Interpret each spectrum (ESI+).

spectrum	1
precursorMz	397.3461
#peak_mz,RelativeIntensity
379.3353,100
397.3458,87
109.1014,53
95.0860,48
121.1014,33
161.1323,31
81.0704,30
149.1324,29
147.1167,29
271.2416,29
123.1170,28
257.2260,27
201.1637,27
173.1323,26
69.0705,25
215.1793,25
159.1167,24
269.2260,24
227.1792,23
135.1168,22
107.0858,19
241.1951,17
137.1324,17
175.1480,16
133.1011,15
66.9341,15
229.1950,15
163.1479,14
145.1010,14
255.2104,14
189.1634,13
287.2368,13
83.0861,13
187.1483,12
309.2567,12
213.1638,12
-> Composition C28H45O+; not identified further. Class: Steroids and steroid derivatives. Estimated probability 1.00. Retention 950 s.
Fragment ions: 397.3458 = precursor; 287.2368 = C20H31O+; 269.2260 = C20H29+; 257.2260 = C19H29+; 255.2104 = C19H27+; 241.1951 = C18H25+; 229.1950 = C17H25+; 227.1792 = C17H23+; 215.1793 = C16H23+; 213.1638 = C16H21+; 201.1637 = C15H21+; 189.1634 = C14H21+; 187.1483 = C14H19+; 175.1480 = C13H19+; 173.1323 = C13H17+; 163.1479 = C12H19+; 161.1323 = C12H17+; 159.1167 = C12H15+; 149.1324 = C11H17+; 147.1167 = C11H15+; 145.1010 = C11H13+; 137.1324 = C10H17+; 135.1168 = C10H15+; 133.1011 = C10H13+; 123.1170 = C9H15+; 121.1014 = C9H13+; 109.1014 = C8H13+; 107.0858 = C8H11+; 95.0860 = C7H11+; 83.0861 = C6H11+; 81.0704 = C6H9+; 69.0705 = C5H9+

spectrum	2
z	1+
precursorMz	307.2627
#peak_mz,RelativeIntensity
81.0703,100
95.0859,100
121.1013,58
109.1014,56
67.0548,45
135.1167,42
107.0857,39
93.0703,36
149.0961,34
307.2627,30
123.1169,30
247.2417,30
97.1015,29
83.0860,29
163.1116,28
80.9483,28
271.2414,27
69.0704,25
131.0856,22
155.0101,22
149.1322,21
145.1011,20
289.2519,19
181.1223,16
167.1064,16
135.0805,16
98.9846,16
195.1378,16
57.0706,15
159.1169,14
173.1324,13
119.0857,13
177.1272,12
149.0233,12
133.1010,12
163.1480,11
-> Likely formula C20H34O2 ([M+H]+, ion C20H35O2+). Estimated probability 0.79. Retention 990 s.
Fragment ions: 307.2627 = precursor; 247.2417 = C18H31+ (loss of C2H4O2); 195.1378 = C12H19O2+; 181.1223 = C11H17O2+; 177.1272 = C12H17O+; 167.1064 = C10H15O2+; 163.1480 = C12H19+; 163.1116 = C11H15O+; 159.1169 = C12H15+; 149.1322 = C11H17+; 149.0961 = C10H13O+; 145.1011 = C11H13+; 135.1167 = C10H15+; 135.0805 = C9H11O+; 133.1010 = C10H13+; 131.0856 = C10H11+; 123.1169 = C9H15+; 121.1013 = C9H13+; 119.0857 = C9H11+; 109.1014 = C8H13+; 107.0857 = C8H11+; 97.1015 = C7H13+; 95.0859 = C7H11+; 93.0703 = C7H9+; 83.0860 = C6H11+; 81.0703 = C6H9+; 69.0704 = C5H9+; 67.0548 = C5H7+; 57.0706 = C4H9+

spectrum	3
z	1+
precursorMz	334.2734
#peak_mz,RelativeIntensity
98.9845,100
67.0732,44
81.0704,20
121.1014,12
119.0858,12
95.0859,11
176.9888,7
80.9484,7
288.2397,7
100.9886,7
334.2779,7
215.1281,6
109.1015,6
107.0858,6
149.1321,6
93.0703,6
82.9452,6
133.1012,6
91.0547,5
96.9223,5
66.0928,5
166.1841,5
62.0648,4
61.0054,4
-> Best ion formula, uncertain: C21H36NO2+. Much of the strong signal is not assigned to this ion. Retention 983 s.

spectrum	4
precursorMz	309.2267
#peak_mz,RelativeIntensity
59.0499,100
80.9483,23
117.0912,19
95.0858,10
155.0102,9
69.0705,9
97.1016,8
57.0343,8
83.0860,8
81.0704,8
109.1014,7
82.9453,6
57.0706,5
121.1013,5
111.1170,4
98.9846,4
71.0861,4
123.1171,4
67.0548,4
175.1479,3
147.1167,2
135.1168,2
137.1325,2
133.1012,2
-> Likely formula C15H32O6 ([M+H]+, ion C15H33O6+). Estimated probability 0.88. Retention 993 s.
Fragment ions: 121.1013 = C9H13+; 117.0912 = C6H13O2+; 109.1014 = C8H13+; 97.1016 = C7H13+; 95.0858 = C7H11+; 83.0860 = C6H11+; 81.0704 = C6H9+; 69.0705 = C5H9+; 59.0499 = C3H7O+; 57.0706 = C4H9+; 57.0343 = C3H5O+
Chance of each structure for C15H32O6 [M+H]+: PPG (5), CC(O)COC(C)COC(C)COC(C)COC(C)CO 30%; CC(O)COCC(C)OC(C)COCC(C)OC(C)CO 5%; CC(O)COC(C)COCC(C)OCC(C)OCC(C)O 3%; not listed 62%

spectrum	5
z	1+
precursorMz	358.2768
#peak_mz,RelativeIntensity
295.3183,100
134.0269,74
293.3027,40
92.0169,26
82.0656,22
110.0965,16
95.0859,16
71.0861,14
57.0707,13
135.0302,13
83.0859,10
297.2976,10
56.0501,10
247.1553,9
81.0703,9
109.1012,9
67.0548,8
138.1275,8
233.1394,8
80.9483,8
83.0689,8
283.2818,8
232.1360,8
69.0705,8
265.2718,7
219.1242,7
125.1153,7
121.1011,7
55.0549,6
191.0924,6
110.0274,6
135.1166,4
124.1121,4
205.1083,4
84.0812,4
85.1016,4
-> By mass alone: 138.1275 C9H16N+, 121.1011 C9H13+, 110.0965 C7H12N+, 109.1012 C8H13+, 95.0859 C7H11+, 83.0859 C6H11+, 82.0656 C5H8N+, 81.0703 C6H9+, 71.0861 C5H11+, 69.0705 C5H9+, 67.0548 C5H7+. No confident formula. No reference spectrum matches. Retention 1000 s.

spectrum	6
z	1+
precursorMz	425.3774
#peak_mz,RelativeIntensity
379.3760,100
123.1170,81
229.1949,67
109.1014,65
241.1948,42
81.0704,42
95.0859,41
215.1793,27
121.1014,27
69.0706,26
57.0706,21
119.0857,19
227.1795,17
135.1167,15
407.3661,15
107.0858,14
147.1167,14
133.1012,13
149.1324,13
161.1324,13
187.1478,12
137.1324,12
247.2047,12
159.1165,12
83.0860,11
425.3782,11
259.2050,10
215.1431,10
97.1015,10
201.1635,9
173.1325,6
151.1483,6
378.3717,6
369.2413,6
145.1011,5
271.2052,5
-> Composition C30H49O+; not identified further. Estimated probability 1.00. Retention 967 s.
Fragment ions: 425.3782 = precursor; 241.1948 = C18H25+; 229.1949 = C17H25+; 227.1795 = C17H23+; 215.1793 = C16H23+; 215.1431 = C15H19O+; 201.1635 = C15H21+; 187.1478 = C14H19+; 173.1325 = C13H17+; 161.1324 = C12H17+; 159.1165 = C12H15+; 151.1483 = C11H19+; 149.1324 = C11H17+; 147.1167 = C11H15+; 145.1011 = C11H13+; 137.1324 = C10H17+; 135.1167 = C10H15+; 133.1012 = C10H13+; 123.1170 = C9H15+; 121.1014 = C9H13+; 119.0857 = C9H11+; 109.1014 = C8H13+; 107.0858 = C8H11+; 97.1015 = C7H13+; 95.0859 = C7H11+; 83.0860 = C6H11+; 81.0704 = C6H9+; 69.0706 = C5H9+; 57.0706 = C4H9+

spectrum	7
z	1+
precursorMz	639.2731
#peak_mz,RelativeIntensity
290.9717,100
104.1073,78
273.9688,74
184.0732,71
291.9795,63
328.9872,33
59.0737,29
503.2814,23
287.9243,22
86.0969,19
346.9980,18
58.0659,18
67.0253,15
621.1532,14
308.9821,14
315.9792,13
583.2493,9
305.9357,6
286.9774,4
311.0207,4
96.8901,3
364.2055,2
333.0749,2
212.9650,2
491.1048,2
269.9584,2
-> By mass alone: 104.1073 C5H14NO+, 86.0969 C5H12N+. Possible markers: 104.1073 (choline). No confident formula. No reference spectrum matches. Retention 960 s.

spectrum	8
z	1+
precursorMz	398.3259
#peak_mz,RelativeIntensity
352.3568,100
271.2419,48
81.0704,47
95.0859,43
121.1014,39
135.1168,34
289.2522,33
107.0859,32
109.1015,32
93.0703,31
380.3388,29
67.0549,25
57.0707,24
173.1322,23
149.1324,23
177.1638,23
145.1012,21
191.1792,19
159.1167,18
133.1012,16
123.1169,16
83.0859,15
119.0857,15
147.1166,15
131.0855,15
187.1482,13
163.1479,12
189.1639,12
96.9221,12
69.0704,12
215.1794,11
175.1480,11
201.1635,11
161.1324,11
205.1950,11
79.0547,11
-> Composition C23H44NO4+; not identified further. Estimated probability 1.00. Retention 953 s.
Fragment ions: 271.2419 = C20H31+; 215.1794 = C16H23+; 205.1950 = C15H25+; 201.1635 = C15H21+; 191.1792 = C14H23+; 189.1639 = C14H21+; 187.1482 = C14H19+; 177.1638 = C13H21+; 175.1480 = C13H19+; 173.1322 = C13H17+; 163.1479 = C12H19+; 161.1324 = C12H17+; 159.1167 = C12H15+; 149.1324 = C11H17+; 147.1166 = C11H15+; 145.1012 = C11H13+; 135.1168 = C10H15+; 133.1012 = C10H13+; 131.0855 = C10H11+; 123.1169 = C9H15+; 121.1014 = C9H13+; 119.0857 = C9H11+; 109.1015 = C8H13+; 107.0859 = C8H11+; 95.0859 = C7H11+; 93.0703 = C7H9+; 83.0859 = C6H11+; 81.0704 = C6H9+; 79.0547 = C6H7+; 69.0704 = C5H9+; 67.0549 = C5H7+; 57.0707 = C4H9+

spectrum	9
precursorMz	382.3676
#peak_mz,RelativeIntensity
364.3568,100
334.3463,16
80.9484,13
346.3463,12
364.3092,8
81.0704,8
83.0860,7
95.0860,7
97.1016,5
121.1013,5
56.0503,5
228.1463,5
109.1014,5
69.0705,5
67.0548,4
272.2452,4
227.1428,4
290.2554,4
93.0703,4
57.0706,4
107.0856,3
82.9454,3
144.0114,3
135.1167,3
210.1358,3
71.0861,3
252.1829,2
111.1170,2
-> Composition C24H48NO2+; not identified further. Retention 980 s.

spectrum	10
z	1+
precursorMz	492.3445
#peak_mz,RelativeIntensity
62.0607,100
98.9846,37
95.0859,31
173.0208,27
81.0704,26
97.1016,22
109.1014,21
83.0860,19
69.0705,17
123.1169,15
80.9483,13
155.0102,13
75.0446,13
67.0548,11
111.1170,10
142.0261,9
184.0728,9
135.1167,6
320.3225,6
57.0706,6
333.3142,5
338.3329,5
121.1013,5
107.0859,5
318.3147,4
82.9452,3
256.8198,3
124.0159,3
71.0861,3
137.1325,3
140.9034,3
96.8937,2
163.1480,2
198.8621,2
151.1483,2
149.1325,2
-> By mass alone: 135.1167 C10H15+, 123.1169 C9H15+, 121.1013 C9H13+, 111.1170 C8H15+, 109.1014 C8H13+, 97.1016 C7H13+, 95.0859 C7H11+, 83.0860 C6H11+, 81.0704 C6H9+, 75.0446 C3H7O2+, 69.0705 C5H9+, 67.0548 C5H7+. No confident formula. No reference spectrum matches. Retention 950 s.

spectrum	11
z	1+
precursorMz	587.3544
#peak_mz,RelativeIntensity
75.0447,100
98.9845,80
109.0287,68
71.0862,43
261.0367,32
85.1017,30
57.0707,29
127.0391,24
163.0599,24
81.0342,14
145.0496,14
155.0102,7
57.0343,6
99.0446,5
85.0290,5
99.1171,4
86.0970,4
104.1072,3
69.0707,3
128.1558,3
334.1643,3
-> Likely formula C27H55O11P ([M+H]+, ion C27H56O11P+). Estimated probability 0.98. Retention 944 s.
Fragment ions: 261.0367 = C6H14O9P+; 163.0599 = C6H11O5+; 155.0102 = C3H8O5P+; 145.0496 = C6H9O4+; 127.0391 = C6H7O3+; 109.0287 = C6H5O2+; 99.1171 = C7H15+; 99.0446 = C5H7O2+; 98.9845 = H4O4P+; 85.1017 = C6H13+; 85.0290 = C4H5O2+; 81.0342 = C5H5O+; 75.0447 = C3H7O2+; 71.0862 = C5H11+; 57.0707 = C4H9+; 57.0343 = C3H5O+

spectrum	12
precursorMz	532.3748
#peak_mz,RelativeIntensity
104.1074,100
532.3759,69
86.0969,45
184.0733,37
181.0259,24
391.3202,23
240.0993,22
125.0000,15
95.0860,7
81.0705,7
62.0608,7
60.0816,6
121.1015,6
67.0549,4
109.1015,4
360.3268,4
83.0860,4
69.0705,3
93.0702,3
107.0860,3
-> A weak lead: LPC O-20:3, C28H54NO6P, [M+H]+. Estimated probability 0.75. Retention 941 s.
Fragment ions: 532.3759 = precursor; 240.0993 = C8H19NO5P+; 184.0733 = C5H15NO4P+; 181.0259 = C5H10O5P+; 125.0000 = C2H6O4P+; 121.1015 = C9H13+; 109.1015 = C8H13+; 104.1074 = C5H14NO+; 95.0860 = C7H11+; 86.0969 = C5H12N+; 81.0705 = C6H9+; 67.0549 = C5H7+; 62.0608 = C2H8NO+; 60.0816 = C3H10N+

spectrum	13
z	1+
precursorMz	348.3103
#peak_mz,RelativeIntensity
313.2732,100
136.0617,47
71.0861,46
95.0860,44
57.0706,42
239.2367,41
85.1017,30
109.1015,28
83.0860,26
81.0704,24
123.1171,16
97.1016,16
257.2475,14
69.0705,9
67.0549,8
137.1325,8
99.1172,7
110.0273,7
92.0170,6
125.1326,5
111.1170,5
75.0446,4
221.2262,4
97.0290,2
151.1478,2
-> Composition C19H42NO4+; not identified further. Estimated probability 1.00. Retention 957 s.
Fragment ions: 257.2475 = C16H33O2+ (loss of C3H9NO2); 239.2367 = C16H31O+; 221.2262 = C16H29+; 137.1325 = C10H17+; 125.1326 = C9H17+; 123.1171 = C9H15+; 111.1170 = C8H15+; 109.1015 = C8H13+; 99.1172 = C7H15+; 97.1016 = C7H13+; 95.0860 = C7H11+; 85.1017 = C6H13+; 83.0860 = C6H11+; 81.0704 = C6H9+; 75.0446 = C3H7O2+; 71.0861 = C5H11+; 69.0705 = C5H9+; 67.0549 = C5H7+; 57.0706 = C4H9+

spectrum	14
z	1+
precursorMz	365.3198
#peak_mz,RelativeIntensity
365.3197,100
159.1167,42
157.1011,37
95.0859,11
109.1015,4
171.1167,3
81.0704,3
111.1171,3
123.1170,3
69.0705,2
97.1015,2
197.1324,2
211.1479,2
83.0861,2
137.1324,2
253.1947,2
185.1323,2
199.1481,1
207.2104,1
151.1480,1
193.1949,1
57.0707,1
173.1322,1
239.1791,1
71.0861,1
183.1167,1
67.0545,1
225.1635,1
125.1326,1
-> Best ion formula, uncertain: C27H41+. Estimated probability 0.78. Retention 960 s.
Fragment ions: 365.3197 = precursor; 253.1947 = C19H25+; 211.1479 = C16H19+; 197.1324 = C15H17+; 171.1167 = C13H15+; 159.1167 = C12H15+; 157.1011 = C12H13+; 137.1324 = C10H17+; 123.1170 = C9H15+; 111.1171 = C8H15+; 109.1015 = C8H13+; 97.1015 = C7H13+; 95.0859 = C7H11+; 83.0861 = C6H11+; 81.0704 = C6H9+; 69.0705 = C5H9+

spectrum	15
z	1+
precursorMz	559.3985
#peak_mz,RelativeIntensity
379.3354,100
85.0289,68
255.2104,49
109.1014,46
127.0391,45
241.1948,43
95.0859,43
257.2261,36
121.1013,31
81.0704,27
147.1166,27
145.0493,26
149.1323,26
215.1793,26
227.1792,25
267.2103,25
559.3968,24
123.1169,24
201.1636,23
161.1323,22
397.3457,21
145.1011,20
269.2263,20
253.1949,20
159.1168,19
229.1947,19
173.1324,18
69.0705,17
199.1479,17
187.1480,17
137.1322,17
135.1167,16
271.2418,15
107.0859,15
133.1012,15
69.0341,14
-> Composition C34H55O6+; not identified further. Estimated probability 0.93. Retention 950 s.
Fragment ions: 559.3968 = precursor; 271.2418 = C20H31+; 269.2263 = C20H29+; 267.2103 = C20H27+; 257.2261 = C19H29+; 255.2104 = C19H27+; 253.1949 = C19H25+; 241.1948 = C18H25+; 229.1947 = C17H25+; 227.1792 = C17H23+; 215.1793 = C16H23+; 201.1636 = C15H21+; 199.1479 = C15H19+; 187.1480 = C14H19+; 173.1324 = C13H17+; 161.1323 = C12H17+; 159.1168 = C12H15+; 149.1323 = C11H17+; 147.1166 = C11H15+; 145.1011 = C11H13+; 145.0493 = C6H9O4+; 137.1322 = C10H17+; 135.1167 = C10H15+; 133.1012 = C10H13+; 127.0391 = C6H7O3+; 123.1169 = C9H15+; 121.1013 = C9H13+; 109.1014 = C8H13+; 107.0859 = C8H11+; 95.0859 = C7H11+; 85.0289 = C4H5O2+; 81.0704 = C6H9+; 69.0705 = C5H9+; 69.0341 = C4H5O+

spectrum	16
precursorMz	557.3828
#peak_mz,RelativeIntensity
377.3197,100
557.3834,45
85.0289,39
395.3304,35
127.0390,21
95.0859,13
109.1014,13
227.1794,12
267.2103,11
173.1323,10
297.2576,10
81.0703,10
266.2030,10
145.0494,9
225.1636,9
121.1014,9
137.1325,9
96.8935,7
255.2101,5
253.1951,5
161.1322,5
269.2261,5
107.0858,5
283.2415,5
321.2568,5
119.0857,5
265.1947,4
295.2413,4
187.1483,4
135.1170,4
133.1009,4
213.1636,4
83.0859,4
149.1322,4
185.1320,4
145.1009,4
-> Composition C34H53O6+; not identified further. Retention 954 s.

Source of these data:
Study organism: Bathymodiolus antarcticus|1684310
Mass spectrometer: Q Exactive
Preparation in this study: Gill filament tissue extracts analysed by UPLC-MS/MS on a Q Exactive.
Material: gill filament
Project: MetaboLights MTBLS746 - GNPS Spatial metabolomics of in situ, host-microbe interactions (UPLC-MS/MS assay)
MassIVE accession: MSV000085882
